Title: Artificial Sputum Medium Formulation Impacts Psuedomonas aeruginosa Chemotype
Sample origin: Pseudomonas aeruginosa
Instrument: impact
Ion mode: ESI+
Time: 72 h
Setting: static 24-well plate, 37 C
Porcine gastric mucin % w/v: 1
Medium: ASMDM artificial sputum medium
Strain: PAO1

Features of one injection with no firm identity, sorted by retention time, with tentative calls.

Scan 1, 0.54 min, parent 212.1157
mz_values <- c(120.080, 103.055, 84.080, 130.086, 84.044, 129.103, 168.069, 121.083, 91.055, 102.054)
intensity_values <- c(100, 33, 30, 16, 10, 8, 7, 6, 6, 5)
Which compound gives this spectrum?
Small ions: 129.103 C6H13N2O+, 120.080 C8H10N+, 103.055 C8H7+, 91.055 C7H7+, 84.080 C5H10N+. Often a marker: 120.080 (phenylalanine immonium), 84.080 (lysine or pipecolate immonium); isomers are possible.

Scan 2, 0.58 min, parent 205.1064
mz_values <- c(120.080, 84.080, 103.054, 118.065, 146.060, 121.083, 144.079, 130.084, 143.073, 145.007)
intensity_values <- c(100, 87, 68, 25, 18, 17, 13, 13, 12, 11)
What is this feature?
The ion at 103.054 would be the monomer if this is a proton-bound dimer. Small ions: 118.065 C8H8N+, 84.080 C5H10N+. Often a marker: 84.080 (lysine or pipecolate immonium); isomers are possible.

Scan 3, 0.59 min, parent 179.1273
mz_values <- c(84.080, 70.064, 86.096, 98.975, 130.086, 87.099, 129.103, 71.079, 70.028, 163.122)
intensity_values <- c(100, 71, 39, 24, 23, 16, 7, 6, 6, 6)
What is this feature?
Small ions: 86.096 C5H12N+, 84.080 C5H10N+, 70.064 C4H8N+. Often a marker: 86.096 (leucine or isoleucine immonium), 84.080 (lysine or pipecolate immonium), 70.064 (proline immonium); isomers are possible. Tentative formulas, best first: C9H15N4+ (45% of fragment height).

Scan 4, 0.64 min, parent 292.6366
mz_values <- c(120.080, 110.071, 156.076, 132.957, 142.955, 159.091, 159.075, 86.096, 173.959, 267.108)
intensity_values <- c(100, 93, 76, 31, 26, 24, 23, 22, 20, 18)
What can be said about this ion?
Small ions: 86.096 C5H12N+. Often a marker: 86.096 (leucine or isoleucine immonium); isomers are possible.

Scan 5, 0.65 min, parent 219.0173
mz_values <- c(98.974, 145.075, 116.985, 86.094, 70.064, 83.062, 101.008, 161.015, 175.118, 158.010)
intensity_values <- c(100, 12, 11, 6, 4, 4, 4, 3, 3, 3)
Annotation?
Likely inorganic or metal-containing ion.

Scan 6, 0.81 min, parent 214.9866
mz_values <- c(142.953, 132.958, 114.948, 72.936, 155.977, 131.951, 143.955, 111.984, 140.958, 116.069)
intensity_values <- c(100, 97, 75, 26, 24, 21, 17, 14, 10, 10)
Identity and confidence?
Likely inorganic or metal-containing ion.

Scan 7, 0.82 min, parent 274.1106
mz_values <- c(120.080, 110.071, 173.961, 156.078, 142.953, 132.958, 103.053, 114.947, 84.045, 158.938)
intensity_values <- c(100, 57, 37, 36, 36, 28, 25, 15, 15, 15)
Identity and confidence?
Small ions: 120.080 C8H10N+, 84.045 C4H6NO+. Often a marker: 120.080 (phenylalanine immonium); isomers are possible.

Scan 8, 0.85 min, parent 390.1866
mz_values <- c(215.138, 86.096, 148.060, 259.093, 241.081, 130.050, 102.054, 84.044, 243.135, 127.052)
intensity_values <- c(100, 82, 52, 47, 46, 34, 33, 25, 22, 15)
ion <- c("C10H19N2O3+", "C5H12N+", "C5H10NO4+", "C10H15N2O6+", "C10H13N2O5+", "C5H8NO3+", "C4H8NO2+", "C4H6NO+", "C11H19N2O4+", NA)
What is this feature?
Tentatively Glu-Leu-Glu, CC(C)CC(NC(=O)C(N)CCC(=O)O)C(=O)NC(CCC(=O)O)C(=O)O or a related isomer (C16H27N3O8, [M+H]+). Class: Polypeptides.

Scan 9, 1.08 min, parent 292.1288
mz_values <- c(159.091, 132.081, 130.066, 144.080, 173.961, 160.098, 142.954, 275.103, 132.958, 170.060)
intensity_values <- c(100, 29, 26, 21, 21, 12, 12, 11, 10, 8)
ion <- c("C10H11N2+", "C9H10N+", "C9H8N+", "C10H10N+", NA, NA, NA, "C14H15N2O4+ loss of NH3", NA, "C11H8NO+")
Identity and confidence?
Likely Trp-Ser, NC(Cc1c[nH]c2ccccc12)C(=O)NC(CO)C(=O)O or a close isomer (C14H17N3O4, [M+H]+). Class: Carboxylic acids and derivatives.
Ranked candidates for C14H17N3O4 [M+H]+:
  Trp-Ser, NC(Cc1c[nH]c2ccccc12)C(=O)NC(CO)C(=O)O (74%)
  not listed (26%)

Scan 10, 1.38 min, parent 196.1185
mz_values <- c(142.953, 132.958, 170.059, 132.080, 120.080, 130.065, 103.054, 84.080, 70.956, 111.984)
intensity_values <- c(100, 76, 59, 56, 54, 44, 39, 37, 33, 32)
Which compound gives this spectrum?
Unknown.

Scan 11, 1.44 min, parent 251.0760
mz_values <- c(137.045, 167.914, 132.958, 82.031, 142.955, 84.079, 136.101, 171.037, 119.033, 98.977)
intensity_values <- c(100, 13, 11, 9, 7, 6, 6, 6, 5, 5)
ion <- c("C5H5N4O+", NA, NA, NA, NA, NA, NA, NA, "C4H7O4+", NA)
Annotation?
C10H11N4O4+; most likely C10H10N4O4 as [M+H]+. No structure assigned. This scan alone may not settle the call.
Ranked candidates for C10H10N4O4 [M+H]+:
  O=c1[nH]cnc2c1ncn2C1OC(CO)=CC1O (8%)
  O=c1[nH]cnc2c1ncn2C1C=C(O)C(CO)O1 (in silico) (4%)
  not listed (88%)

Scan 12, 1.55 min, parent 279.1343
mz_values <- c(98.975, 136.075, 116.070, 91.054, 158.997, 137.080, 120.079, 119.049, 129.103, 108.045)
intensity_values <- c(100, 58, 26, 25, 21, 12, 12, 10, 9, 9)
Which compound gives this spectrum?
Ion formula C14H19N2O4+; adduct and structure open.

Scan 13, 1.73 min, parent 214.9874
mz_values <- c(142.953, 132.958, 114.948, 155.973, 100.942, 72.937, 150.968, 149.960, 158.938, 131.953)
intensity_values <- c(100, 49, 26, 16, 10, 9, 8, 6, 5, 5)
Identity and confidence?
Likely inorganic or metal-containing ion.

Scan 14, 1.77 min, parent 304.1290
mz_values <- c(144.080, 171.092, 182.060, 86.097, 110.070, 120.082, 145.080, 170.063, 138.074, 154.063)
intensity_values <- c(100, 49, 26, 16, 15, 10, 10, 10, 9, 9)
ion <- c("C10H10N+", "C11H11N2+", "C12H8NO+", "C5H12N+", "C5H8N3+", "C8H10N+", NA, NA, NA, NA)
Best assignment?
Best ion formula, uncertain: C15H18N3O4+. This scan alone may not settle the call.

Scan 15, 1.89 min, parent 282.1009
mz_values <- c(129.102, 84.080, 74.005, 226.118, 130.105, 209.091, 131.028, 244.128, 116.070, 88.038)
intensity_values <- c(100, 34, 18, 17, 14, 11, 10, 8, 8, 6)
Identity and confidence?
Small ions: 116.070 C5H10NO2+, 88.038 C3H6NO2+, 84.080 C5H10N+. Often a marker: 84.080 (lysine or pipecolate immonium); isomers are possible.

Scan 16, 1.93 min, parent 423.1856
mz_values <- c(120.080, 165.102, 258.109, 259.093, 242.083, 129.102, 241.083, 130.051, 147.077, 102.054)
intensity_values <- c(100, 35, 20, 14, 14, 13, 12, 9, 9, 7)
ion <- c("C8H10N+", "C9H13N2O+", "C10H16N3O5+", "C10H15N2O6+", NA, "C6H13N2O+", "C10H13N2O5+", "C5H8NO3+", "C5H11N2O3+", "C4H8NO2+")
Which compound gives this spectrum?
Tentatively Phe-Gln-Glu, NC(=O)CCC(NC(=O)C(N)Cc1ccccc1)C(=O)NC(CCC(=O)O)C(=O)O or a related isomer (C19H26N4O7, [M+H]+). This scan alone may not settle the call.
Ranked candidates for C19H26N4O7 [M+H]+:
  Phe-Gln-Glu, NC(=O)CCC(NC(=O)C(N)Cc1ccccc1)C(=O)NC(CCC(=O)O)C(=O)O (64%)
  not listed (36%)

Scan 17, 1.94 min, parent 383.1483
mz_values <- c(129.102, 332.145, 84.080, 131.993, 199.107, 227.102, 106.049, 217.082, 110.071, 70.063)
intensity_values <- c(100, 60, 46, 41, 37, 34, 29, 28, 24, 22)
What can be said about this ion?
Small ions: 106.049 C3H8NO3+, 84.080 C5H10N+. Often a marker: 84.080 (lysine or pipecolate immonium); isomers are possible.

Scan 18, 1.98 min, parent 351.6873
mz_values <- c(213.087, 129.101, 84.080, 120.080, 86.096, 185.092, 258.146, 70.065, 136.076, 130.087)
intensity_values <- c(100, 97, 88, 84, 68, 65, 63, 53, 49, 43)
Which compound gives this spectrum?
Small ions: 136.076 C8H10NO+, 86.096 C5H12N+, 84.080 C5H10N+, 70.065 C4H8N+. Often a marker: 136.076 (tyrosine immonium), 86.096 (leucine or isoleucine immonium), 84.080 (lysine or pipecolate immonium); isomers are possible.

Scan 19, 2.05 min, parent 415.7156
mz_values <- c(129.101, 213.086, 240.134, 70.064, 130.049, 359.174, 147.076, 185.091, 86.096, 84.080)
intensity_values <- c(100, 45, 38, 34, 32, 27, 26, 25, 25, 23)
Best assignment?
Small ions: 130.049 C5H8NO3+, 86.096 C5H12N+, 84.080 C5H10N+, 70.064 C4H8N+. Often a marker: 86.096 (leucine or isoleucine immonium), 84.080 (lysine or pipecolate immonium), 70.064 (proline immonium); isomers are possible.

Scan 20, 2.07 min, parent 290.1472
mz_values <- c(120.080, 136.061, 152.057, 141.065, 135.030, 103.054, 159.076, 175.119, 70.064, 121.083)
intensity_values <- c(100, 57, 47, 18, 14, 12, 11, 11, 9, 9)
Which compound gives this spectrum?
Small ions: 120.080 C8H10N+, 103.054 C8H7+, 70.064 C4H8N+. Often a marker: 120.080 (phenylalanine immonium); isomers are possible.

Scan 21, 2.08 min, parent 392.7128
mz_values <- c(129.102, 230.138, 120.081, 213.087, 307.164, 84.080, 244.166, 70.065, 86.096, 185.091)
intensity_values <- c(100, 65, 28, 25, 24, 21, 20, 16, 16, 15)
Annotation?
Small ions: 120.081 C8H10N+, 86.096 C5H12N+, 84.080 C5H10N+, 70.065 C4H8N+. Often a marker: 120.081 (phenylalanine immonium), 86.096 (leucine or isoleucine immonium), 84.080 (lysine or pipecolate immonium); isomers are possible.

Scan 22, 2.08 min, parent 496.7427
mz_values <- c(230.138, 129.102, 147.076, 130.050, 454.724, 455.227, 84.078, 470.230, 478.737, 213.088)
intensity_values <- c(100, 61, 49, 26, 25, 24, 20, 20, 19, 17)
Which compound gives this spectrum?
Not annotated.

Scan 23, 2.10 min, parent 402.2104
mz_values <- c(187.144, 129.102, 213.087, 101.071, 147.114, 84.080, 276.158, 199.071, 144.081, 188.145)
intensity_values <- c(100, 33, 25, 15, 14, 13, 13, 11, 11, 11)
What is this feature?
Small ions: 144.081 C10H10N+, 101.071 C4H9N2O+, 84.080 C5H10N+.

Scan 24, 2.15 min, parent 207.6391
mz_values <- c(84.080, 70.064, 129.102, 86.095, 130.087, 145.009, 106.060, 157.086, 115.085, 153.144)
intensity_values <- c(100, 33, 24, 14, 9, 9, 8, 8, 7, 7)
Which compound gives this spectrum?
Unassigned.

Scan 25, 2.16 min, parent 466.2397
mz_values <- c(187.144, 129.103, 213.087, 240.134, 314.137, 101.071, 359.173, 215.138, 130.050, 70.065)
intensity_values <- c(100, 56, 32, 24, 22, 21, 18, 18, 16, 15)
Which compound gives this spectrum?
Small ions: 130.050 C5H8NO3+, 129.103 C6H13N2O+, 101.071 C4H9N2O+, 70.065 C4H8N+.

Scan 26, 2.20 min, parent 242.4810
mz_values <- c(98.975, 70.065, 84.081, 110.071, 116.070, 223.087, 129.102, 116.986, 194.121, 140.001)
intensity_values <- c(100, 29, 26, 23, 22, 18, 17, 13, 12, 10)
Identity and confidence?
No annotation.

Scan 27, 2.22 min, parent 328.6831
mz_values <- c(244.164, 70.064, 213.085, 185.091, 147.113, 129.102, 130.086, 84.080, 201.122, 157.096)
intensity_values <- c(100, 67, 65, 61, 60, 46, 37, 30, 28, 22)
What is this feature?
Small ions: 84.080 C5H10N+, 70.064 C4H8N+. Often a marker: 84.080 (lysine or pipecolate immonium), 70.064 (proline immonium); isomers are possible.

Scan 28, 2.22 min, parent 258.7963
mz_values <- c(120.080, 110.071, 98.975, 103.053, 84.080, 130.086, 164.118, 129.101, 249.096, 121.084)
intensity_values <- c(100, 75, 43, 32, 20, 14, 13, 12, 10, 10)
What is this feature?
No confident match or formula.

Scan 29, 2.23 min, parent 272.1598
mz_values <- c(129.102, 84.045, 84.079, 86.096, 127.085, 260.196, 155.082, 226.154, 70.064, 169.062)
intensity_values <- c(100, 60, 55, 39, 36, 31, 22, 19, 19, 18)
ion <- c("C6H13N2O+", "C4H6NO+", "C5H10N+", "C5H12N+", "C6H11N2O+", NA, "C7H11N2O2+", "C11H20N3O2+ loss of CH2O2", "C4H8N+", NA)
Annotation?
Best ion formula, uncertain: C12H22N3O4+.

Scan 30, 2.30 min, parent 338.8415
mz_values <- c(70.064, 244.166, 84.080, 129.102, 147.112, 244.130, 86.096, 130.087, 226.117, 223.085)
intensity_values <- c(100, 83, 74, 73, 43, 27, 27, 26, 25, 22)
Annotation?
Small ions: 86.096 C5H12N+, 84.080 C5H10N+, 70.064 C4H8N+. Often a marker: 86.096 (leucine or isoleucine immonium), 84.080 (lysine or pipecolate immonium), 70.064 (proline immonium); isomers are possible.

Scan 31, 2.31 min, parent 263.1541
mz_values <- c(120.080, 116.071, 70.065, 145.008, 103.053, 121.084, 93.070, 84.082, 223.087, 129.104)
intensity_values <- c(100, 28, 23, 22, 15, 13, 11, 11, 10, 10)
ion <- c("C8H10N+", NA, "C4H8N+", NA, "C8H7+", NA, "C7H9+", "C5H10N+", NA, NA)
Annotation?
Best ion formula, uncertain: C18H19N2+.

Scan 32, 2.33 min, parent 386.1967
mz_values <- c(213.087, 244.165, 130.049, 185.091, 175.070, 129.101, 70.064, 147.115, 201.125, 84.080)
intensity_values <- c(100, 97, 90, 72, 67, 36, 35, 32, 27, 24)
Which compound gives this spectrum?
Small ions: 84.080 C5H10N+, 70.064 C4H8N+. Often a marker: 84.080 (lysine or pipecolate immonium), 70.064 (proline immonium); isomers are possible.

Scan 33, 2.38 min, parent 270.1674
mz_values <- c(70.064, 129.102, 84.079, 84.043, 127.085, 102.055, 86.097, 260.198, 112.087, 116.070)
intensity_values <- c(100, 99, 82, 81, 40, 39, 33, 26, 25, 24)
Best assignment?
Small ions: 116.070 C5H10NO2+, 102.055 C4H8NO2+, 86.097 C5H12N+, 84.079 C5H10N+, 70.064 C4H8N+. Often a marker: 86.097 (leucine or isoleucine immonium), 84.079 (lysine or pipecolate immonium), 70.064 (proline immonium); isomers are possible.

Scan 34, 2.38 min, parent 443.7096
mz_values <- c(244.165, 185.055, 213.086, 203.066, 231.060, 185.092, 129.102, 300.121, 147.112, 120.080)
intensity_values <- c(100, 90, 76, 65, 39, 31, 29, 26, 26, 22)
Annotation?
Small ions: 147.112 C6H15N2O2+.
